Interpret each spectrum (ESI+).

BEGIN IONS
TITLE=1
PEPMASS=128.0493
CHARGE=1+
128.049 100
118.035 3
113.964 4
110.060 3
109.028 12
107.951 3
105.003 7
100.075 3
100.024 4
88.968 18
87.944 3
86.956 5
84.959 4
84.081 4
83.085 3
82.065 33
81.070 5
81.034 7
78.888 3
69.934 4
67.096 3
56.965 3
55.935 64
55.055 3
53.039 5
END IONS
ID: Composition C9H6N+; not identified further. This ion alone may not settle the call. RT = 139 s

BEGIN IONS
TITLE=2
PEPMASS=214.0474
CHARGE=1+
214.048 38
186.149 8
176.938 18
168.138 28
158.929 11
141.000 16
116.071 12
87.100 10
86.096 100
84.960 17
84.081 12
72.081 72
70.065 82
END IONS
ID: Best ion formula, uncertain: C10H9NNaO3+. This ion alone may not settle the call. Much of the strong signal is not assigned to this ion. RT = 140 s

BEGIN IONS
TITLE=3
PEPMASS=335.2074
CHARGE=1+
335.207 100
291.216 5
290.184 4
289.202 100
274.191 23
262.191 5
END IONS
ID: Neutral losses: CH2O2 to 289.202. Ranked ion formulas (unconfirmed): C17H27N4O3+, score 0.82; C16H31O7+, score 0.17. The first would be C17H26N4O3 as [M+H]+. Under C17H27N4O3+: assigned ions: 289.202 C16H25N4O+, 274.191 C16H24N3O+, 262.191 C15H24N3O+. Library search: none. RT = 140 s

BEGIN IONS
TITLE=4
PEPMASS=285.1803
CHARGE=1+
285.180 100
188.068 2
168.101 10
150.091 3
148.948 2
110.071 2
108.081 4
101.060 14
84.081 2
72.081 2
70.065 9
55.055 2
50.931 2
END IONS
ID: Best ion formula, uncertain: C14H25N2O4+. RT = 140 s.
Assigned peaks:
  m/z 55.055 C4H7+
  m/z 70.065 C4H8N+
  m/z 72.081 C4H10N+
  m/z 84.081 C5H10N+
  m/z 101.060 C5H9O2+
  m/z 108.081 C7H10N+
  m/z 150.091 C9H12NO+
  m/z 168.101 C9H14NO2+
  m/z 285.180 C14H25N2O4+ (precursor)
Ranked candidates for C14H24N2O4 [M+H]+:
  O=C(O)CCCCN=CCCC=NCCCCC(=O)O (in silico) 0.13
  none of these 0.87

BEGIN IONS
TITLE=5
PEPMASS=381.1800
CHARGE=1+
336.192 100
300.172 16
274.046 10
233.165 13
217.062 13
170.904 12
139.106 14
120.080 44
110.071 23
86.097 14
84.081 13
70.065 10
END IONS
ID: Small ions: 120.080 C8H10N+, 110.071 C5H8N3+, 86.097 C5H12N+, 84.081 C5H10N+, 70.065 C4H8N+. Commonly read as 120.080 (phenylalanine immonium), 110.071 (histidine immonium), though other structures fit. No formula scored well. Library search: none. RT = 141 s

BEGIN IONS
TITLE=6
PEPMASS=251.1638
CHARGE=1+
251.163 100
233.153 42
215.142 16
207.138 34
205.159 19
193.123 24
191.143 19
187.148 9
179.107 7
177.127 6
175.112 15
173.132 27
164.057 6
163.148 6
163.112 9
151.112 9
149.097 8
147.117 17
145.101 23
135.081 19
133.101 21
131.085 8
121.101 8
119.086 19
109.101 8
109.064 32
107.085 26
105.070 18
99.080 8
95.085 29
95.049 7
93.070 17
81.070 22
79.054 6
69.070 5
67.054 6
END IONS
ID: Neutral losses: H2O to 233.153, 2 H2O to 215.142, CH2O2 to 205.159, C2H4O2 to 191.143. Small ions: 173.132 C13H17+, 163.148 C12H19+, 163.112 C11H15O+, 151.112 C10H15O+, 149.097 C10H13O+, 147.117 C11H15+, 145.101 C11H13+, 135.081 C9H11O+, 133.101 C10H13+, 131.085 C10H11+, 121.101 C9H13+, 119.086 C9H11+, 109.101 C8H13+, 107.085 C8H11+, 105.070 C8H9+, 99.080 C6H11O+, 95.085 C7H11+, 95.049 C6H7O+, 93.070 C7H9+, 81.070 C6H9+, 79.054 C6H7+, 69.070 C5H9+, 67.054 C5H7+. No formula scored well. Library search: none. RT = 141 s

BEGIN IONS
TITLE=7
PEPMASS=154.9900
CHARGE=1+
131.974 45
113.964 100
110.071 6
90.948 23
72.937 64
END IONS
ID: Reads as inorganic or metal-containing ion. RT = 142 s

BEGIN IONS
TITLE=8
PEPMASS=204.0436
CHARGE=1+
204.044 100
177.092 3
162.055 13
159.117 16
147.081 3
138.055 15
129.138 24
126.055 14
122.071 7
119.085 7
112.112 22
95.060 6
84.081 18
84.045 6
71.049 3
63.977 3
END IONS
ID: Best ion formula, uncertain: C6H10N3O3S+. This scan alone may not settle the call. RT = 143 s

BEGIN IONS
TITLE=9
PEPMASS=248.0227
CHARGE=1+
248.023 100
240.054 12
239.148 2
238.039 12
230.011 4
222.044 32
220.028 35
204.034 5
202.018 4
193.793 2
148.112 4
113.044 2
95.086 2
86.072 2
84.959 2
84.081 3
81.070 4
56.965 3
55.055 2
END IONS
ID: Probably not a sample metabolite as such: calcium adduct ion, CaC10H10NO4+. RT = 144 s

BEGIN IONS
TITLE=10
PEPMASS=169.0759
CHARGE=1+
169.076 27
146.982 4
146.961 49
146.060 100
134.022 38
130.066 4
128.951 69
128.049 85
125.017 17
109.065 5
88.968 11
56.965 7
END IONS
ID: Probably not a sample metabolite as such: calcium adduct ion, CaC5H13N4+. This scan alone may not settle the call. RT = 144 s

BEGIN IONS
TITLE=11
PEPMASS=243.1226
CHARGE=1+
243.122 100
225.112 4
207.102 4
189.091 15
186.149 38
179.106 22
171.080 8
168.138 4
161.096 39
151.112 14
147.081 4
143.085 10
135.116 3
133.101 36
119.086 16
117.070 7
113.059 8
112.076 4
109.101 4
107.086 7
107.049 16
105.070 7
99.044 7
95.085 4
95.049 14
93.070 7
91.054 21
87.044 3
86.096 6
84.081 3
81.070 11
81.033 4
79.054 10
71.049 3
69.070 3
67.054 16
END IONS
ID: Neutral losses: 2 H2O to 207.102, 3 H2O to 189.091, CH2O2 + H2O to 179.106, C6H10O5 to 81.070. Small ions: 151.112 C10H15O+, 135.116 C10H15+, 133.101 C10H13+, 119.086 C9H11+, 112.076 C6H10NO+, 109.101 C8H13+, 107.086 C8H11+, 105.070 C8H9+, 99.044 C5H7O2+, 95.085 C7H11+, 95.049 C6H7O+, 93.070 C7H9+, 91.054 C7H7+, 87.044 C4H7O2+, 86.096 C5H12N+, 84.081 C5H10N+, 81.070 C6H9+, 81.033 C5H5O+, 79.054 C6H7+, 71.049 C4H7O+, 69.070 C5H9+, 67.054 C5H7+. Commonly read as 91.054 (benzyl or tropylium), 86.096 (leucine or isoleucine immonium), though other structures fit. No formula scored well. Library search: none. RT = 144 s

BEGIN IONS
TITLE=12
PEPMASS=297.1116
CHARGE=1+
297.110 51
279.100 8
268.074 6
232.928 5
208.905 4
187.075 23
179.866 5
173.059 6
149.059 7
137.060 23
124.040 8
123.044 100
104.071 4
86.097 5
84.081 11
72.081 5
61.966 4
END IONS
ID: Small ions: 137.060 C8H9O2+, 124.040 C6H6NO2+, 123.044 C7H7O2+, 86.097 C5H12N+, 84.081 C5H10N+. No formula scored well. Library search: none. RT = 145 s

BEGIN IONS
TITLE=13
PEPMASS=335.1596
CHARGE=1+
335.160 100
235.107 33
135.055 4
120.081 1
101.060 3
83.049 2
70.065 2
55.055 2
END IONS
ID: Best ion formula, uncertain: C17H23N2O5+. This scan alone may not settle the call. RT = 146 s.
Assigned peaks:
  m/z 55.055 C4H7+
  m/z 70.065 C4H8N+
  m/z 83.049 C5H7O+
  m/z 101.060 C5H9O2+
  m/z 120.081 C8H10N+
  m/z 135.055 C7H7N2O+
  m/z 235.107 C12H15N2O3+
  m/z 335.160 C17H23N2O5+ (precursor)

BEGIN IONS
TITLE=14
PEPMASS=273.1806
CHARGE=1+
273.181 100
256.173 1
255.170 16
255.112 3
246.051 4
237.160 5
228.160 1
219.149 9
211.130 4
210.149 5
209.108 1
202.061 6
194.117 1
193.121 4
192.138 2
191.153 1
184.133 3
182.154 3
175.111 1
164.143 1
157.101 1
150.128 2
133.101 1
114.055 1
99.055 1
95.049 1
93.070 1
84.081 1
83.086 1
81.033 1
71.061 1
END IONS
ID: Likely formula C13H24N2O4 ([M+H]+, ion C13H25N2O4+). RT = 146 s.
Assigned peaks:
  m/z 71.061 C3H7N2+
  m/z 81.033 C5H5O+
  m/z 83.086 C6H11+
  m/z 84.081 C5H10N+
  m/z 93.070 C7H9+
  m/z 95.049 C6H7O+
  m/z 99.055 C4H7N2O+
  m/z 114.055 C5H8NO2+
  m/z 133.101 C10H13+
  m/z 150.128 C10H16N+
  m/z 157.101 C12H13+
  m/z 164.143 C11H18N+
  m/z 175.111 C12H15O+
  m/z 182.154 C11H20NO+
  m/z 184.133 C10H18NO2+
  m/z 192.138 C12H18NO+
  m/z 194.117 C11H16NO2+
  m/z 210.149 C12H20NO2+
  m/z 219.149 C13H19N2O+
  m/z 228.160 C12H22NO3+
  m/z 237.160 C13H21N2O2+
  m/z 255.170 C13H23N2O3+
  m/z 273.181 C13H25N2O4+ (precursor)

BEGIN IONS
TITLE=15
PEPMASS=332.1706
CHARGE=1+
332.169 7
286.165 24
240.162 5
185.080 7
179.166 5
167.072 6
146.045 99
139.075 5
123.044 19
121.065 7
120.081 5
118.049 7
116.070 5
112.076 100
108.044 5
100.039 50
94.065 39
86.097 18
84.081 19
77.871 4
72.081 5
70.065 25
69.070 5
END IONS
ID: Likely formula C15H25NO7 ([M+H]+, ion C15H26NO7+). Likely class: Carboxylic acids and derivatives. This scan alone may not settle the call. RT = 147 s.
Assigned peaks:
  m/z 69.070 C5H9+
  m/z 70.065 C4H8N+
  m/z 72.081 C4H10N+
  m/z 84.081 C5H10N+
  m/z 86.097 C5H12N+
  m/z 94.065 C6H8N+
  m/z 100.039 C4H6NO2+
  m/z 108.044 C6H6NO+
  m/z 112.076 C6H10NO+
  m/z 116.070 C5H10NO2+
  m/z 118.049 C4H8NO3+
  m/z 120.081 C8H10N+
  m/z 121.065 C8H9O+
  m/z 123.044 C7H7O2+
  m/z 139.075 C8H11O2+
  m/z 146.045 C5H8NO4+
  m/z 185.080 C9H13O4+
  m/z 286.165 C14H24NO5+
  m/z 332.169 C15H26NO7+ (precursor)

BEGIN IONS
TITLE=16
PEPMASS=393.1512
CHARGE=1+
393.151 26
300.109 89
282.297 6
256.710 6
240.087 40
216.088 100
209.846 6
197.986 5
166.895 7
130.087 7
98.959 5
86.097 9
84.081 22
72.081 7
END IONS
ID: [M+H]+ of C16H20N6O6; best candidate, uncertain: COC(=O)NC(C(=O)OC)C(O)Cc1c(C)nc2n(C)c3nc[nH]c3c(=O)n12. RT = 148 s.
Assigned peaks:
  m/z 72.081 C4H10N+
  m/z 84.081 C5H10N+
  m/z 86.097 C5H12N+
  m/z 130.087 C6H12NO2+
  m/z 216.088 C10H10N5O+
  m/z 300.109 C14H14N5O3+
  m/z 393.151 C16H21N6O6+ (precursor)
Ranked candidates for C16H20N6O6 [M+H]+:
  COC(=O)NC(C(=O)OC)C(O)Cc1c(C)nc2n(C)c3nc[nH]c3c(=O)n12 0.62
  COC(=O)NC(CC(O)c1c(C)nc2n(C)c3nc[nH]c3c(=O)n12)C(=O)OC (in silico) 0.03
  none of these 0.35

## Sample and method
Sample origin: Mus musculus
Acquired on: Q Exactive
Study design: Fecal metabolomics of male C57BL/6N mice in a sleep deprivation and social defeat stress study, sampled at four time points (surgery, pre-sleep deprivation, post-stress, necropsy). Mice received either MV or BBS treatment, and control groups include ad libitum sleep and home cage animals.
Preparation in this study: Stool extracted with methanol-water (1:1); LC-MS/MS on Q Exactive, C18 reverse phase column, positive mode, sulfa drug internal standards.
Latitude and longitude as deposited: 42.06 N, 87.67 W
Method: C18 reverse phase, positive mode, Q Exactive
Strain: C57BL/6N
Treatment: BBS (control)
Extract: methanol-water (1:1)
Sleep: ad libitum
Material: stool
Time: post stress
Study: ONR Primary - Stool
